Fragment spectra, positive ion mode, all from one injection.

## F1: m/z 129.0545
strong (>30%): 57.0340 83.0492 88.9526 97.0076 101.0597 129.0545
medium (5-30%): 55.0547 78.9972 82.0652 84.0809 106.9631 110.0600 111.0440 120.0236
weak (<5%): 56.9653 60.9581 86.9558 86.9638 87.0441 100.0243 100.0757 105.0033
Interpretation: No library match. Formula: undetermined. Losses from the precursor: H2O to 111.0440, CO to 101.0597, CH2O2 to 83.0492, C2H2O3 to 55.0547. By mass alone: 87.0441 C4H7O2+, 57.0340 C3H5O+, 55.0547 C4H7+. Retention time: 139 s.

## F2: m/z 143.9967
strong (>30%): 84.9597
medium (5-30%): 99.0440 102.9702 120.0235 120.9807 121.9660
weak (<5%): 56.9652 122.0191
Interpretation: Likely inorganic or metal-containing ion. Confidence 0.80. Retention time: 140 s.

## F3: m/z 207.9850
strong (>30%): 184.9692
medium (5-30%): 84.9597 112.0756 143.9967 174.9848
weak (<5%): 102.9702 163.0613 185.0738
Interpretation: Likely inorganic or metal-containing ion. Confidence 0.80. Retention time: 140 s.

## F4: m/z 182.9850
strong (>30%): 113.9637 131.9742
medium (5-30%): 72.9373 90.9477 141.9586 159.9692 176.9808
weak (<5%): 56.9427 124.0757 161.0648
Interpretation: Likely inorganic or metal-containing ion. Confidence 0.80. Retention time: 140 s.

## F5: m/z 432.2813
strong (>30%): 89.0597 [C4H9O2+] 133.0858
medium (5-30%): 87.0441 [C4H7O2+] 177.1121 [C8H17O4+] 371.2276 [C16H35O9+ (C2H7NO lost)]
weak (<5%): 283.1747
Interpretation: [M+NH4]+ of C18H38O10, probably Nonaethylene glycol, OCCOCCOCCOCCOCCOCCOCCOCCOCCO. Class: Organooxygen compounds. Confidence 0.87. Retention time: 140 s.
Structure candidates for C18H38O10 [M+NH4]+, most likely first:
- Nonaethylene glycol, OCCOCCOCCOCCOCCOCCOCCOCCOCCO, p=87%
- other, p=13%

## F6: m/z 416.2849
strong (>30%): 89.0597 [C4H9O2+] 133.0858 371.2275 [C16H35O9+ (C2H7N lost)]
medium (5-30%): 177.1120 [C8H17O4+] 416.2852 [precursor]
weak (<5%): 87.0441 221.1382 283.1746 327.2001 372.2314
Interpretation: Likely formula C18H38O9 ([M+NH4]+, ion C18H42NO9+). Class: Organooxygen compounds. Confidence 0.84. Retention time: 141 s.
Structure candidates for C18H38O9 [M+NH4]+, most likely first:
- 3,6,9,12,15,18,21,24-octaoxahexacosan-1-ol, CCOCCOCCOCCOCCOCCOCCOCCOCCO, p=41%
- other, p=59%

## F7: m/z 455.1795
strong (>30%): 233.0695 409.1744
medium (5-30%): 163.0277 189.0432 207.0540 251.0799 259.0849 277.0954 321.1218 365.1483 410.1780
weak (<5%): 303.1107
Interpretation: Likely metal adduct ion. Confidence 0.56. Retention time: 142 s.

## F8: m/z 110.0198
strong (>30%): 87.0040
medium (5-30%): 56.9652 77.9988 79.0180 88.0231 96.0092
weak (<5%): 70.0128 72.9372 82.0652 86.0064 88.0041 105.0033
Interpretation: Likely magnesium adduct ion: MgC2H4N3O+. A better scan would help confirm this. Confidence 0.89. Retention time: 143 s.

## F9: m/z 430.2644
strong (>30%): 87.0441 [C4H7O2+] 89.0597 [C4H9O2+] 103.0389 [C4H7O3+] 133.0858
medium (5-30%): 131.0702 [C6H11O3+] 147.0652 [C6H11O4+] 163.0962 [C7H15O4+] 175.0963 [C8H15O4+] 177.1121 [C8H17O4+] 191.0914 [C8H15O5+] 235.1174 [C10H19O6+ (C8H21NO4 lost)] 339.2018 [C15H31O8+ (C3H9NO2 lost)] 385.2067 [C16H33O10+ (C2H7N lost)] 430.2597 [precursor]
weak (<5%): 59.0496 [C3H7O+] 103.0752 [C5H11O2+] 107.0700 [C4H11O3+] 121.0859 207.1228 [C9H19O5+] 221.1384
Interpretation: [M+NH4]+ of C18H36O10; best candidate, uncertain: CCOC(=O)COCCOCCOCCOCCOCCOCCOCCO. Class: Carboxylic acids and derivatives. Confidence 0.69. Retention time: 145 s.
Structure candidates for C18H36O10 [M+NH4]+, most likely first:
- CCOC(=O)COCCOCCOCCOCCOCCOCCOCCO, p=69%
- COC(=O)CCOCCOCCOCCOCCOCCOCCOCCO, p=5%
- other, p=26%

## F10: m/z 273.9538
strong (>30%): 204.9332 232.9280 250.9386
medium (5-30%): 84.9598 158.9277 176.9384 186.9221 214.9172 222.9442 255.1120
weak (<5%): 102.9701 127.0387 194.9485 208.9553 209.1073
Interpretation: Likely inorganic or metal-containing ion. Confidence 0.80. Retention time: 145 s.

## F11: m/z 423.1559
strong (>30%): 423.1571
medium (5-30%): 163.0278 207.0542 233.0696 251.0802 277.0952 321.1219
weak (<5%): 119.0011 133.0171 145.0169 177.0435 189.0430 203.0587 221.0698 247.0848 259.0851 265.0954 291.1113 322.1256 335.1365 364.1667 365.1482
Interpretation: Likely metal adduct ion. Confidence 0.51. Retention time: 146 s.

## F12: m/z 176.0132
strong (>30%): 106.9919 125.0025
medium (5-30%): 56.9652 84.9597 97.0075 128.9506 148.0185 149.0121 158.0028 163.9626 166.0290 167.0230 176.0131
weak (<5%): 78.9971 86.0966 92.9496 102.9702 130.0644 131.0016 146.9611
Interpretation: Likely calcium adduct ion: CaC6H6N3O+. Confidence 0.83. Retention time: 146 s.

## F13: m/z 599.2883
strong (>30%): 437.2355 [C18H38NaO10+ (C6H10O5 lost)] 599.2886 [precursor]
medium (5-30%): 438.2391
Interpretation: Likely formula C24H48O15 ([M+Na]+, ion C24H48NaO15+). Class: Organooxygen compounds. Another ion of the same compound would help confirm this. Confidence 0.92. Retention time: 146 s.

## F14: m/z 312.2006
strong (>30%): 87.0441 [C4H7O2+] 89.0597 [C4H9O2+] 131.0702 [C6H11O3+ (C7H19NO4 lost)] 133.0858 312.2010 [precursor]
medium (5-30%): 59.0496 [C3H7O+] 103.0753 [C5H11O2+] 107.0702 [C4H11O3+] 175.0965 177.1120 [C8H17O4+ (C5H13NO3 lost)] 207.1228 [C9H19O5+ (C4H11NO2 lost)] 209.1380 [C9H21O5+ (C4H9NO2 lost)] 219.1228 [C10H19O5+ (C3H11NO2 lost)] 248.9000 288.9278 295.1744 [C13H27O7+ (NH3 lost)]
weak (<5%): 84.9597 119.0703 121.0858 221.1385 266.9113
Interpretation: Likely formula C13H26O7 ([M+NH4]+, ion C13H30NO7+). Confidence 0.80. Retention time: 146 s.
Structure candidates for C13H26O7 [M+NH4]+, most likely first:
- COCCOCCOCCOCCOCCC(=O)OC, p=29%
- OCCOCCOCCOCCOCCOCC1CO1, p=4%
- COCCOCCOCCOCCOCCOCC=O, p=4%
- other, p=63%

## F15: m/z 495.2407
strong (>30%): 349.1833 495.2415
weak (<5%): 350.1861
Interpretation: Tentative composition C23H35N4O8+. A better scan would help confirm this. Confidence 0.68. Retention time: 148 s.

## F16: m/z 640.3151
strong (>30%): 437.2353 [C18H38NaO10+] 640.3154 [precursor]
medium (5-30%): 89.0597 [C4H9O2+] 133.0859
weak (<5%): 224.9032 438.2380 511.3599 543.7987
Interpretation: Likely formula C26H51NO15 ([M+Na]+, ion C26H51NNaO15+). Class: Organooxygen compounds. Another ion of the same compound would help confirm this. Confidence 0.83. Retention time: 149 s.

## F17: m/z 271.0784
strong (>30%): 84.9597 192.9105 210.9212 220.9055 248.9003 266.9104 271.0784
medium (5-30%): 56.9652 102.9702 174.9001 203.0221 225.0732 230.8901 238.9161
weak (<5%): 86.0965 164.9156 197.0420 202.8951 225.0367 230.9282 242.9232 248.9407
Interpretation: Composition C10H16NaO7+; not identified further. Another ion of the same compound would help confirm this. Much of the strong signal is not assigned to this ion. Retention time: 150 s.

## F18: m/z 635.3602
strong (>30%): 126.0548 [C6H8NO2+] 138.0548 [C7H8NO2+] 186.0760 [C8H12NO4+] 204.0866 [C8H14NO5+]
medium (5-30%): 60.0448 [C2H6NO+] 84.0444 [C4H6NO+] 89.0596 [C4H9O2+] 133.0858 144.0654 [C6H10NO3+] 168.0654 [C8H10NO3+] 177.1116 [C8H17O4+] 415.2538 [C18H39O10+]
weak (<5%): 96.0443 98.0601 205.0895
Interpretation: Likely formula C26H51NO15 ([M+NH4]+, ion C26H55N2O15+). Class: Organooxygen compounds. Confidence 0.89. Retention time: 150 s.
Structure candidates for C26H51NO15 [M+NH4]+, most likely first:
- CC(=O)NC1C(OCCOCCOCCOCCOCCOCCOCCOCCOCCO)OC(CO)C(O)C1O (in silico), p=17%
- other, p=83%

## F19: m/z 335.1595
strong (>30%): 257.1281 [C15H17N2O2+ (C2H6O3 lost)] 275.1387 [C15H19N2O3+ (C2H4O2 lost)] 317.1492 [C17H21N2O4+ (H2O lost)] 335.1591 [precursor]
medium (5-30%): 120.0805 [C8H10N+] 230.1180 [C14H16NO2+ (C3H7NO3 lost)] 276.1204 294.9175 318.1528
weak (<5%): 84.9596 90.9764 229.1338 [C14H17N2O+ (C3H6O4 lost)] 258.1097 313.1067
Interpretation: Likely formula C17H22N2O5 ([M+H]+, ion C17H23N2O5+). Confidence 0.74. Retention time: 151 s.

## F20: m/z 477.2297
strong (>30%): 89.0597 [C4H9O2+] 133.0858 477.2303 [precursor]
medium (5-30%): 87.0440 [C4H7O2+] 177.1120 415.2535
weak (<5%): 90.0629 131.0703 134.0892 416.2566
Interpretation: Tentative composition C21H34N4NaO7+. Another ion of the same compound would help confirm this. Confidence 0.85. Retention time: 152 s.

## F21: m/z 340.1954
strong (>30%): 87.0441 [C4H7O2+] 89.0597 [C4H9O2+] 103.0390 [C4H7O3+] 133.0859
medium (5-30%): 103.0753 [C5H11O2+] 121.0860 [C5H13O3+] 131.0704 [C6H11O3+] 147.0651 [C6H11O4+ (C8H19NO4 lost)] 175.0965 [C8H15O4+ (C6H15NO4 lost)] 191.0914 [C8H15O5+ (C6H15NO3 lost)] 207.1226 [C9H19O5+ (C5H11NO3 lost)] 235.1176 [C10H19O6+ (C4H11NO2 lost)] 323.1690 [C14H27O8+ (NH3 lost)] 340.1968 [precursor]
weak (<5%): 59.0496 [C3H7O+] 107.0704 177.1126
Interpretation: [M+NH4]+ of C14H26O8; best candidate, uncertain: 1,4,7,10,13,16,19-heptaoxacyclohenicosan-2-one, O=C1COCCOCCOCCOCCOCCOCCO1. Confidence 0.64. Retention time: 152 s.
Structure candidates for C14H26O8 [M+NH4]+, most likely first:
- 1,4,7,10,13,16,19-heptaoxacyclohenicosan-2-one, O=C1COCCOCCOCCOCCOCCOCCO1, p=64%
- other, p=36%

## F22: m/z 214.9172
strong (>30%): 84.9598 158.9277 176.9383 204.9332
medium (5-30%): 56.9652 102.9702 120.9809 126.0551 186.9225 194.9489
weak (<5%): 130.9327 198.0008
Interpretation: Likely inorganic or metal-containing ion. Confidence 0.80. Retention time: 153 s.

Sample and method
Species: Homo sapiens
Instrument: Q Exactive
Study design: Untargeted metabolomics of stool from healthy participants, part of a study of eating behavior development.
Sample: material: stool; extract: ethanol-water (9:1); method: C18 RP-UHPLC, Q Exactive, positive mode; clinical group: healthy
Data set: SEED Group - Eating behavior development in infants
Keywords: Metabolomics
